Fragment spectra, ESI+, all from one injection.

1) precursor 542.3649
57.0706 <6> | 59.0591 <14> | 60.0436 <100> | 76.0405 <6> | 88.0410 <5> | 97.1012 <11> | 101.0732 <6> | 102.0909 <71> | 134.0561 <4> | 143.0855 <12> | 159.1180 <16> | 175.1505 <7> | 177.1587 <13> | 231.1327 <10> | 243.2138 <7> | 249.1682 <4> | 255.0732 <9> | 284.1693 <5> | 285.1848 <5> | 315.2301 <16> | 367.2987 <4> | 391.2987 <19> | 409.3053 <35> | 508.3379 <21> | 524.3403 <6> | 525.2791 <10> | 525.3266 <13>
By mass alone: 143.0855 C11H11+, 97.1012 C7H13+, 60.0436 C2H6NO+, 57.0706 C4H9+. No formula scored well. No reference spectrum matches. tR 570 s.

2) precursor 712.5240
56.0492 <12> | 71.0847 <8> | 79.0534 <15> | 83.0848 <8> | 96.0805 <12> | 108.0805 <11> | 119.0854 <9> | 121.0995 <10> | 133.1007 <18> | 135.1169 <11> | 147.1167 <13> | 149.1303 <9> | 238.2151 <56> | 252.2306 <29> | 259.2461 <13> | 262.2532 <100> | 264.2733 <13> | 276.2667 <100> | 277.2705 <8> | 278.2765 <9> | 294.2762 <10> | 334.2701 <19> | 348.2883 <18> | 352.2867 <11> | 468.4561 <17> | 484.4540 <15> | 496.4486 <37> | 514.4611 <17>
By mass alone: 147.1167 C11H15+, 135.1169 C10H15+, 133.1007 C10H13+, 119.0854 C9H11+, 108.0805 C7H10N+, 96.0805 C6H10N+, 83.0848 C6H11+, 79.0534 C6H7+, 71.0847 C5H11+, 56.0492 C3H6N+. Ranked ion formulas (unconfirmed): C42H70N3O6+ (score 0.12, explains 89%). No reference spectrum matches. tR 572 s.

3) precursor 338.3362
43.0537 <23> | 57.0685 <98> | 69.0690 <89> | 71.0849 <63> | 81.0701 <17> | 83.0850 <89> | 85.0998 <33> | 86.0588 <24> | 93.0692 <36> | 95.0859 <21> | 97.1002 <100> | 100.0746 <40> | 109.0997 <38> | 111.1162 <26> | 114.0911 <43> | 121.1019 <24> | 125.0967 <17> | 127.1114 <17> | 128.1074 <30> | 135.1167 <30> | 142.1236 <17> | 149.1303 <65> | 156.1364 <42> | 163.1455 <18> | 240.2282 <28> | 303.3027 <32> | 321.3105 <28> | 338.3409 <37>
Losses from the precursor: NH3 to 321.3105. By mass alone: 135.1167 C10H15+, 128.1074 C7H14NO+, 125.0967 C8H13O+, 121.1019 C9H13+, 111.1162 C8H15+, 97.1002 C7H13+, 95.0859 C7H11+, 93.0692 C7H9+, 86.0588 C4H8NO+, 83.0850 C6H11+, 81.0701 C6H9+, 71.0849 C5H11+, 69.0690 C5H9+, 43.0537 C3H7+. No formula scored well. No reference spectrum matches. tR 573 s.

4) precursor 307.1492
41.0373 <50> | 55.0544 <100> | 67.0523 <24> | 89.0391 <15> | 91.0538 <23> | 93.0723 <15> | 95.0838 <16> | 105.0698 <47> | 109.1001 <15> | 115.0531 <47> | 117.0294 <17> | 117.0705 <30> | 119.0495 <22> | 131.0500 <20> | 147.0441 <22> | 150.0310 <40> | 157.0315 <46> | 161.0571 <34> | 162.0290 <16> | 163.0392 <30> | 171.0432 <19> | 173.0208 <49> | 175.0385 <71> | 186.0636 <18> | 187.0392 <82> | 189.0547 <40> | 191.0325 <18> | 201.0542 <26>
By mass alone: 117.0705 C9H9+, 105.0698 C8H9+, 91.0538 C7H7+, 89.0391 C7H5+, 55.0544 C4H7+. Often a marker: 91.0538 (benzyl or tropylium); isomers are possible. No formula scored well. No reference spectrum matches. tR 579 s.

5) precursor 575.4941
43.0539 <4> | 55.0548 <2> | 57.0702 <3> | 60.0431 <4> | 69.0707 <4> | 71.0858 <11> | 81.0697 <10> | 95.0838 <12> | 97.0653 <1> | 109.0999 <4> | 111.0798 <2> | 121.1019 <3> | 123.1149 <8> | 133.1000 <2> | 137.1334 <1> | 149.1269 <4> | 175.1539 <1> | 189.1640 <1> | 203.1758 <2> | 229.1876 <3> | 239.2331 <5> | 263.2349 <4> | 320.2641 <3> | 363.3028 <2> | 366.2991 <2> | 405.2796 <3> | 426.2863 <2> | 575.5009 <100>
By mass alone: 121.1019 C9H13+, 97.0653 C6H9O+, 81.0697 C6H9+, 71.0858 C5H11+, 69.0707 C5H9+, 57.0702 C4H9+, 55.0548 C4H7+, 43.0539 C3H7+. No formula scored well. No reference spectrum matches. tR 579 s.

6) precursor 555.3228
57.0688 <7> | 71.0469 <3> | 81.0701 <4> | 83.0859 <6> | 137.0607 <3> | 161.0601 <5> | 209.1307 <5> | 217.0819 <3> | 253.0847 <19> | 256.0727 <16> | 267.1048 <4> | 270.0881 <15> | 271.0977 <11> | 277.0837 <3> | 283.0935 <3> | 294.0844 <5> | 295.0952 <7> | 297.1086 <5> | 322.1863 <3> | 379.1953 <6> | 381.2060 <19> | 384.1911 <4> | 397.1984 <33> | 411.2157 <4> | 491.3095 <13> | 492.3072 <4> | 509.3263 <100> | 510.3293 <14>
Losses from the precursor: CH2O2 + H2O to 491.3095. By mass alone: 83.0859 C6H11+, 57.0688 C4H9+. No formula scored well. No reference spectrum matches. tR 580 s.

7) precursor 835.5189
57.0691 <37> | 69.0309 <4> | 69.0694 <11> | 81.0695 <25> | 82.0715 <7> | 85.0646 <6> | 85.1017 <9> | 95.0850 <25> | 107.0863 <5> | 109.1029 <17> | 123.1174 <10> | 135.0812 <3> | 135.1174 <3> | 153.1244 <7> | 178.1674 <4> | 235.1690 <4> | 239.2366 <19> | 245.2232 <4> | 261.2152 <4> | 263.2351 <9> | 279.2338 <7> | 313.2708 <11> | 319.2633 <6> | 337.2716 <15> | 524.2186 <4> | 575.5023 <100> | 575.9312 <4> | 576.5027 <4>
By mass alone: 123.1174 C9H15+, 95.0850 C7H11+, 85.1017 C6H13+, 81.0695 C6H9+, 69.0694 C5H9+, 57.0691 C4H9+. No formula scored well. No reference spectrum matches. tR 580 s.

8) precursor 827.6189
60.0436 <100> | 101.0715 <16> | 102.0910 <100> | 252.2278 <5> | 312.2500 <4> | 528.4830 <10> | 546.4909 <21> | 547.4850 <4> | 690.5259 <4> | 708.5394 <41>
By mass alone: 101.0715 C4H9N2O+, 60.0436 C2H6NO+. No formula scored well. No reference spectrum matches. tR 584 s.

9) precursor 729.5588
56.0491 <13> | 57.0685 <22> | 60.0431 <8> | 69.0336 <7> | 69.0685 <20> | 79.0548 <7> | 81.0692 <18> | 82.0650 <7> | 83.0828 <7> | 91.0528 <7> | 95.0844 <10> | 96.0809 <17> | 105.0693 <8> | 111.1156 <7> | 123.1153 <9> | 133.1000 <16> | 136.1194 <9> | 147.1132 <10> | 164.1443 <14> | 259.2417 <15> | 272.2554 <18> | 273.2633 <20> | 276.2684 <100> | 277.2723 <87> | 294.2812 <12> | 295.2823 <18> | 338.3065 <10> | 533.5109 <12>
By mass alone: 111.1156 C8H15+, 105.0693 C8H9+, 96.0809 C6H10N+, 82.0650 C5H8N+, 81.0692 C6H9+, 79.0548 C6H7+, 56.0491 C3H6N+. No formula scored well. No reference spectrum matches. tR 589 s.

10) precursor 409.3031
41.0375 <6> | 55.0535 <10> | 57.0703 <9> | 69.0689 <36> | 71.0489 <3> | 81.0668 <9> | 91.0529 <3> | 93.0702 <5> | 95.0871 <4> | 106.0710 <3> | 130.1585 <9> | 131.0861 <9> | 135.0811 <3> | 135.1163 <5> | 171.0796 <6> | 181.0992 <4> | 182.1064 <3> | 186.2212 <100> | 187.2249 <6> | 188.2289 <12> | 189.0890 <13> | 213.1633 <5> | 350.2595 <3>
By mass alone: 131.0861 C10H11+, 130.1585 C8H20N+, 69.0689 C5H9+, 57.0703 C4H9+, 55.0535 C4H7+, 41.0375 C3H5+. No formula scored well. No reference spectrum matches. tR 592 s.

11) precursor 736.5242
56.0491 <8> "C3H6N+" | 57.0700 <12> "C4H9+" | 69.0687 <6> "C5H9+" | 81.0713 <8> | 91.0559 <5> | 95.0842 <6> | 96.0808 <7> "C6H10N+" | 97.0996 <13> | 121.1023 <7> | 133.1001 <5> "C10H13+" | 135.1140 <4> | 137.1328 <8> "C10H17+" | 147.1156 <11> "C11H15+" | 165.1288 <8> | 175.1463 <8> | 207.0616 <4> | 235.2076 <14> | 252.2335 <14> "C16H30NO+" | 253.2384 <5> | 259.2382 <21> | 267.2429 <5> | 276.2673 <100> "C19H34N+" | 294.2808 <10> | 348.2581 <8> | 348.2887 <9> "C22H38NO2+" | 366.3061 <6> | 482.4653 <15> | 510.4677 <24> "C35H60NO+"
Tentative composition C42H75NO7P+. tR 596 s.

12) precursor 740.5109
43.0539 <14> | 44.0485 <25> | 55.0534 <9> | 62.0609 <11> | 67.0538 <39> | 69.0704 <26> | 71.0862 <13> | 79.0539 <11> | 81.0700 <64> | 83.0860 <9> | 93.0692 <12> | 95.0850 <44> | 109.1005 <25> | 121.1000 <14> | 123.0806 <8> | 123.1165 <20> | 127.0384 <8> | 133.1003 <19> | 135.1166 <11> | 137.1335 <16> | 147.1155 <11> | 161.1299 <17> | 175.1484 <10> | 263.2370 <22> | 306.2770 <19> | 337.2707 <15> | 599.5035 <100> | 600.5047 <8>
By mass alone: 135.1166 C10H15+, 133.1003 C10H13+, 123.1165 C9H15+, 123.0806 C8H11O+, 109.1005 C8H13+, 95.0850 C7H11+, 93.0692 C7H9+, 83.0860 C6H11+, 81.0700 C6H9+, 79.0539 C6H7+, 71.0862 C5H11+, 69.0704 C5H9+, 67.0538 C5H7+, 62.0609 C2H8NO+, 55.0534 C4H7+, 44.0485 C2H6N+, 43.0539 C3H7+. No formula scored well. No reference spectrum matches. tR 604 s.

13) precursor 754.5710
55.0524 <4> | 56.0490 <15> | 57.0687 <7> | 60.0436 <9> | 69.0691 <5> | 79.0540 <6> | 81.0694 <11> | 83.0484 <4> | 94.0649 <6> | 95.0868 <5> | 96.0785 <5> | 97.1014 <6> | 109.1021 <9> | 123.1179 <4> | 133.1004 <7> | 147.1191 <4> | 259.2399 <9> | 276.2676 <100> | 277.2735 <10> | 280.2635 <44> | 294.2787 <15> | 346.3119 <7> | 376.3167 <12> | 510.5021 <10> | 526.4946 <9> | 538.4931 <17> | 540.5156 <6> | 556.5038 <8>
Ranked ion formulas (unconfirmed): C43H81NO7P+ (score 0.64, explains 96%). Top candidate: [M+H]+ of C43H80NO7P. Under C43H81NO7P+: main product ions: 540.5156 C37H66NO+, 510.5021 C36H64N+, 346.3119 C23H40NO+, 294.2787 C19H36NO+, 280.2635 C18H34NO+, 276.2676 C19H34N+, 259.2399 C19H31+, 133.1004 C10H13+, 109.1021 C8H13+, 97.1014 C7H13+, 94.0649 C6H8N+, 81.0694 C6H9+, 79.0540 C6H7+, 69.0691 C5H9+, 60.0436 C2H6NO+, 57.0687 C4H9+, 56.0490 C3H6N+. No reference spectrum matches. tR 606 s.

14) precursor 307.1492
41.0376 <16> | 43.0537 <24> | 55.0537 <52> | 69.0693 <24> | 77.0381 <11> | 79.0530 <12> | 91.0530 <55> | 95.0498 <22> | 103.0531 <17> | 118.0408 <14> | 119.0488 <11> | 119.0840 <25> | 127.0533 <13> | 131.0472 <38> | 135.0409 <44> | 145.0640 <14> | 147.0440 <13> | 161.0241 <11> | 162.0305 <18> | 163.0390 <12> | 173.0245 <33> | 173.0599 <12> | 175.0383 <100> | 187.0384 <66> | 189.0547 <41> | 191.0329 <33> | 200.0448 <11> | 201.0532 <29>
By mass alone: 127.0533 C10H7+, 95.0498 C6H7O+, 77.0381 C6H5+, 69.0693 C5H9+, 55.0537 C4H7+, 43.0537 C3H7+, 41.0376 C3H5+. No formula scored well. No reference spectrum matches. tR 609 s.

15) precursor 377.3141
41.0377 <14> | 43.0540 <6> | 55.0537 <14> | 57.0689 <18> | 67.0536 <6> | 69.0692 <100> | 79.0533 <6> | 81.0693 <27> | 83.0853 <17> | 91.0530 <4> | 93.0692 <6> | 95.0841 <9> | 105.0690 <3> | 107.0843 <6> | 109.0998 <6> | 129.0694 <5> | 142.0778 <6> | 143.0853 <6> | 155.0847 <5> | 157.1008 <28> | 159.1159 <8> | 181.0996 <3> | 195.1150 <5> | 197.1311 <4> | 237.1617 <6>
By mass alone: 159.1159 C12H15+, 157.1008 C12H13+, 155.0847 C12H11+, 143.0853 C11H11+, 129.0694 C10H9+, 93.0692 C7H9+, 83.0853 C6H11+, 81.0693 C6H9+, 69.0692 C5H9+, 67.0536 C5H7+, 57.0689 C4H9+, 55.0537 C4H7+, 43.0540 C3H7+, 41.0377 C3H5+. Ranked ion formulas (unconfirmed): C23H41N2O2+ (score 0.40, explains 89%). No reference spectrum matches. tR 610 s.

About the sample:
Sample origin: Penicillium atrosanguineum
Acquired on: 6545 Q-TOF LC/MS
Preparation in this study: Fungal culture extracts analysed by LC-MS on an Agilent 6545 Q-TOF.
Study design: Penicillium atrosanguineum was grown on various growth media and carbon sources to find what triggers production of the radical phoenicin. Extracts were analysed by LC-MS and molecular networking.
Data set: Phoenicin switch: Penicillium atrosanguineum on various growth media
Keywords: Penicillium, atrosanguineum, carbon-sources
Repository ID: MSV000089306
